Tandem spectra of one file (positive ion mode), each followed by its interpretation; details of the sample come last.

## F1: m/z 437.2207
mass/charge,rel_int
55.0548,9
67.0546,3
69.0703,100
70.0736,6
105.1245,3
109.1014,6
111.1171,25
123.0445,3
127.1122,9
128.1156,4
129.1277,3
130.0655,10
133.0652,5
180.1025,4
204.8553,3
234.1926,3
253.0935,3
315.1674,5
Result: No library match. No formula scored well. By mass alone: 130.0655 C9H8N+, 127.1122 C8H15O+, 111.1171 C8H15+, 109.1014 C8H13+, 69.0703 C5H9+, 55.0548 C4H7+. Retention 218 s.

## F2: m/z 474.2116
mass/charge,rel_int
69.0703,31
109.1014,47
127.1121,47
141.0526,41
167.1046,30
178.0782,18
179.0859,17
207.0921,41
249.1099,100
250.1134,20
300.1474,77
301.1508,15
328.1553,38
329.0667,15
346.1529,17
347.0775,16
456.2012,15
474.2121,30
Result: [M+Na]+ of C24H29N5O4, probably Valeryl-4-hydroxyvalsartan, CC(O)CCC(=O)N(Cc1ccc(-c2ccccc2-c2nn[nH]n2)cc1)C(C(=O)O)C(C)C. (p = 0.80). Retention 223 s.
Peak formulas, by exact mass: 474.2121 = C24H29N5NaO4+ (precursor) | 456.2012 = C24H27N5NaO3+ | 329.0667 = C18H12NNaO4+• | 300.1474 = C18H19N3Na+ | 249.1099 = C12H18NaO4+ | 207.0921 = C14H11N2+ | 179.0859 = C14H11+ | 178.0782 = C14H10+• | 167.1046 = C8H16NaO2+ | 141.0526 = C5H10NaO3+ | 127.1121 = C8H15O+ | 109.1014 = C8H13+ | 69.0703 = C5H9+
Possible structures for C24H29N5O4 [M+Na]+ (probability): Valeryl-4-hydroxyvalsartan, CC(O)CCC(=O)N(Cc1ccc(-c2ccccc2-c2nn[nH]n2)cc1)C(C(=O)O)C(C)C: 0.80 | none of these: 0.20

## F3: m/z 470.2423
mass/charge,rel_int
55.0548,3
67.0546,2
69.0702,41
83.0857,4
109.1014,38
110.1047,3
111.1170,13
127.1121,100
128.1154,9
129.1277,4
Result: Ion formula probably C20H40NO9S+. Another ion of the same compound would help confirm this. (p = 0.69). Retention 219 s.
Peak formulas, by exact mass: 127.1121 = C8H15O+ | 111.1170 = C8H15+ | 109.1014 = C8H13+ | 69.0702 = C5H9+

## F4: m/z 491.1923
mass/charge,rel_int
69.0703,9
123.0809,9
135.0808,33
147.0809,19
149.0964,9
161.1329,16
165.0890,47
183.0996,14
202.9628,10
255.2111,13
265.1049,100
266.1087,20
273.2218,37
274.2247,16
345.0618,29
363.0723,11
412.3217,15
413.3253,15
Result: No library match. No formula scored well. By mass alone: 161.1329 C12H17+, 149.0964 C10H13O+, 135.0808 C9H11O+, 123.0809 C8H11O+, 69.0703 C5H9+. Retention 214 s.

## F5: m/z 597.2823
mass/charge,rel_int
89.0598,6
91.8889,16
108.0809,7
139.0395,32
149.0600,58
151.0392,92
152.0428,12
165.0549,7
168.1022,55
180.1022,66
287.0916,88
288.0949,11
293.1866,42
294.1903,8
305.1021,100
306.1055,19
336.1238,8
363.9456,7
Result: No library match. No formula scored well. By mass alone: 139.0395 C7H7O3+, 108.0809 C7H10N+, 89.0598 C4H9O2+. Retention 223 s.

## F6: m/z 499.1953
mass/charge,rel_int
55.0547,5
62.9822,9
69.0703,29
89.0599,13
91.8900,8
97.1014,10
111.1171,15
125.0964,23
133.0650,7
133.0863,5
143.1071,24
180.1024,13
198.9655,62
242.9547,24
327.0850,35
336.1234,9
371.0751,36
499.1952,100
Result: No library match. No formula scored well. By mass alone: 143.1071 C8H15O2+, 133.0863 C6H13O3+, 125.0964 C8H13O+, 111.1171 C8H15+, 97.1014 C7H13+, 89.0599 C4H9O2+, 69.0703 C5H9+, 55.0547 C4H7+. Commonly read as 89.0599 (polyethylene glycol unit), though other structures fit. Retention 217 s.

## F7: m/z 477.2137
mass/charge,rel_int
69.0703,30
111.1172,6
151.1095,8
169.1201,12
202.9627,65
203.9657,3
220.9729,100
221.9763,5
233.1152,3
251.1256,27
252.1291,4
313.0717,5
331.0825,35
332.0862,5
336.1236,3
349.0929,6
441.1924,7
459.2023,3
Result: Likely formula C20H38O9S ([M+Na]+, ion C20H38NaO9S+). (p = 0.86). Retention 216 s.
Peak formulas, by exact mass: 349.0929 = C12H22NaO8S+ | 331.0825 = C12H20NaO7S+ | 251.1256 = C12H20NaO4+ | 220.9729 = C4H6NaO7S+ | 202.9627 = C4H4NaO6S+ | 169.1201 = C8H18NaO2+ | 151.1095 = C8H16NaO+ | 111.1172 = C8H15+ | 69.0703 = C5H9+

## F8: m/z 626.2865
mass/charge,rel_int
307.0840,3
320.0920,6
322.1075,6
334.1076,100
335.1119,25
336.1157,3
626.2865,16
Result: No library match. Tentative formulas, best first: C36H40N3O7+ (score 0.17, explains 100%). Retention 223 s.

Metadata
Species: Homo sapiens
Acquired on: Q Exactive
Preparation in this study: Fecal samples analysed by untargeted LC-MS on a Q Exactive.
Material: feces
Clinical group: inflammatory bowel disease
Study: IBD Stool Samples Metabolomics
